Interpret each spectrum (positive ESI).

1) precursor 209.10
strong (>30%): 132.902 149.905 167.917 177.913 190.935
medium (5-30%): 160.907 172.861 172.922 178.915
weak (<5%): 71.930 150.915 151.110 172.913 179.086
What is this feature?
Reads as inorganic or metal-containing ion. Estimated probability 0.80. Elutes at 0.6 min.

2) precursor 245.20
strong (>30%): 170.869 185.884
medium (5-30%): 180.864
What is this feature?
Reads as inorganic or metal-containing ion. A better scan would help confirm this. Estimated probability 0.78. Elutes at 0.6 min.

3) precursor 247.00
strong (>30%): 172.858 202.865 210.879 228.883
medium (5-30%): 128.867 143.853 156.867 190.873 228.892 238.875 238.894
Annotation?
Reads as inorganic or metal-containing ion. A better scan would help confirm this. Estimated probability 0.78. Elutes at 0.6 min.

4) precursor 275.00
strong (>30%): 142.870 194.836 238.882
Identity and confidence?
Reads as inorganic or metal-containing ion. A better scan would help confirm this. Estimated probability 0.78. Elutes at 0.6 min.

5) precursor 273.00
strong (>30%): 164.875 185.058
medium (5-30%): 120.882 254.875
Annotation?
Reads as inorganic or metal-containing ion. A better scan would help confirm this. Estimated probability 0.78. Elutes at 0.6 min.

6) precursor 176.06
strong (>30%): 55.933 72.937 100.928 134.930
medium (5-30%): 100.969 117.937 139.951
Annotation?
Reads as inorganic or metal-containing ion. Estimated probability 0.80. Elutes at 0.6 min.

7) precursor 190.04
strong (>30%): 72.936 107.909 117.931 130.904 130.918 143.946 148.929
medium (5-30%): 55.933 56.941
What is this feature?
Reads as inorganic or metal-containing ion. Estimated probability 0.80. Elutes at 0.6 min.

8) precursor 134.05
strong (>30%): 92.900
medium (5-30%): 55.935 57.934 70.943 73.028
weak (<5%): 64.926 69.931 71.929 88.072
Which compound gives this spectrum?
Reads as inorganic or metal-containing ion. Estimated probability 0.80. Elutes at 0.6 min.

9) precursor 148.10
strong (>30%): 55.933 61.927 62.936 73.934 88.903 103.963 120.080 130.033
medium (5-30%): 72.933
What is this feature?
Reads as inorganic or metal-containing ion. A better scan would help confirm this. Estimated probability 0.78. Elutes at 0.6 min.

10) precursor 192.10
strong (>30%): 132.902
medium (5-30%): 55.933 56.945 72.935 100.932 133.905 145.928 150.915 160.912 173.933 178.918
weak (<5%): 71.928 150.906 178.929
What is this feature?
Reads as inorganic or metal-containing ion. Estimated probability 0.80. Elutes at 0.6 min.

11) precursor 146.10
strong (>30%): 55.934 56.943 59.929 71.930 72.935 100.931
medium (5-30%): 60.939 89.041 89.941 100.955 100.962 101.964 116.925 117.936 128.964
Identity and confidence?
Reads as inorganic or metal-containing ion. Estimated probability 0.80. Elutes at 0.6 min.

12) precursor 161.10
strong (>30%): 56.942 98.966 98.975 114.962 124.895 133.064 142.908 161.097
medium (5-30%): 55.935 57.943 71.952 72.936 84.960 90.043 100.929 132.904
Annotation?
Reads as inorganic or metal-containing ion. Estimated probability 0.80. The spectrum may be mixed. Elutes at 0.6 min.

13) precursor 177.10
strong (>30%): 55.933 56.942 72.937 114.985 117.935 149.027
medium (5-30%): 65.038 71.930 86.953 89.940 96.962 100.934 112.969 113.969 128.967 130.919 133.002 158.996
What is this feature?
Reads as inorganic or metal-containing ion. Estimated probability 0.80. Elutes at 0.6 min.

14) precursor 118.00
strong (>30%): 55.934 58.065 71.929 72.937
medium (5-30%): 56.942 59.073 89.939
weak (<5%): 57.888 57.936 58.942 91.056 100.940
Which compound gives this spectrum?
Reads as inorganic or metal-containing ion. Estimated probability 0.80. Elutes at 0.6 min.

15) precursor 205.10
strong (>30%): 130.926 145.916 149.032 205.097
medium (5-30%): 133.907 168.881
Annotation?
Reads as inorganic or metal-containing ion. A better scan would help confirm this. Estimated probability 0.78. Elutes at 0.6 min.

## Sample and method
Source: Mus musculus
Acquired on: ABI Sciex 5600 TripleTOF
Genotype: Ahr knockout (Ahr-/-)
Material: serum
Treatment: none (chow diet)
Run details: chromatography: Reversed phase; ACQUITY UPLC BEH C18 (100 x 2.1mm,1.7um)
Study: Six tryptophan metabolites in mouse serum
